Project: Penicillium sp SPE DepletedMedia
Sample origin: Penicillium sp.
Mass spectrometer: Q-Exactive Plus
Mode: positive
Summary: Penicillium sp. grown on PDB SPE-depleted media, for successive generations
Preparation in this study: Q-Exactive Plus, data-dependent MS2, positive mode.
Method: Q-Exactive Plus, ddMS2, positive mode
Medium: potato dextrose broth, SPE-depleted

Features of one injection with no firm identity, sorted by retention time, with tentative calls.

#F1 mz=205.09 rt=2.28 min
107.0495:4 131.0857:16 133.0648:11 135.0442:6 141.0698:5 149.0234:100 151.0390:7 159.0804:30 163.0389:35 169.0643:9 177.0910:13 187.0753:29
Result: Reads as calcium adduct ion (CaC11H17O+).

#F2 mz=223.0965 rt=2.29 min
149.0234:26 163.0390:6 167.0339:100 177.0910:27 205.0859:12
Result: By mass alone: 149.0234 C8H5O3+. Often a marker: 149.0234 (phthalate); isomers are possible.

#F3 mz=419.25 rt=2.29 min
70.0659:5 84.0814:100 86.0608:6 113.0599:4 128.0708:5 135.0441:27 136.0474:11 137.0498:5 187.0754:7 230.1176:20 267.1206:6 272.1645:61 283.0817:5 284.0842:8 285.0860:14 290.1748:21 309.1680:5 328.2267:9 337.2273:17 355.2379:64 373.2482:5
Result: By mass alone: 86.0608 C4H8NO+, 84.0814 C5H10N+. Often a marker: 84.0814 (lysine or pipecolate immonium); isomers are possible.

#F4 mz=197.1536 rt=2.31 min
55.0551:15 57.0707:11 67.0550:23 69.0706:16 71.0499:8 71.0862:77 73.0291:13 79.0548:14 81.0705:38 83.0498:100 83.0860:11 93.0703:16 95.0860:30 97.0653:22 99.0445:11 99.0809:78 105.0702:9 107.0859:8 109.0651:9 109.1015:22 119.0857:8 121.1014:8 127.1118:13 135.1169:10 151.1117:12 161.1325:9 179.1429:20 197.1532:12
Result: The ion at 99.0809 would be the monomer if this is a proton-bound dimer. By mass alone: 135.1169 C10H15+, 127.1118 C8H15O+, 121.1014 C9H13+, 109.1015 C8H13+, 109.0651 C7H9O+, 107.0859 C8H11+, 99.0809 C6H11O+, 99.0445 C5H7O2+, 97.0653 C6H9O+, 95.0860 C7H11+, 93.0703 C7H9+, 83.0860 C6H11+, 83.0498 C5H7O+, 81.0705 C6H9+, 79.0548 C6H7+, 73.0291 C3H5O2+, 71.0862 C5H11+, 71.0499 C4H7O+.

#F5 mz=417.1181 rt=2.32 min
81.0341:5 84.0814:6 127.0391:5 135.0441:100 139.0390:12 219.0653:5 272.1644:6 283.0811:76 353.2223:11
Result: By mass alone: 84.0814 C5H10N+, 81.0341 C5H5O+.

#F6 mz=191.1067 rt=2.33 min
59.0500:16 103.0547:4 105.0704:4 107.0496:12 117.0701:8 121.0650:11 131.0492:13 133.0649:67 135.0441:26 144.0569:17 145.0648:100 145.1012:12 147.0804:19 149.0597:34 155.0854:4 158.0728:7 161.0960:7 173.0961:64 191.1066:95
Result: By mass alone: 133.0649 C9H9O+, 131.0492 C9H7O+, 121.0650 C8H9O+, 117.0701 C9H9+, 107.0496 C7H7O+.

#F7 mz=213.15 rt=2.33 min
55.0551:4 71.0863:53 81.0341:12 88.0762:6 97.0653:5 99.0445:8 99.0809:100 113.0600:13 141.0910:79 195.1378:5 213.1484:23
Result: By mass alone: 113.0600 C6H9O2+, 99.0809 C6H11O+, 99.0445 C5H7O2+, 81.0341 C5H5O+.

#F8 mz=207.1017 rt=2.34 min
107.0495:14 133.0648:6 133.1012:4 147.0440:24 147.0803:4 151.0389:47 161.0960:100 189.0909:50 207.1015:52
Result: By mass alone: 133.0648 C9H9O+, 107.0495 C7H7O+.
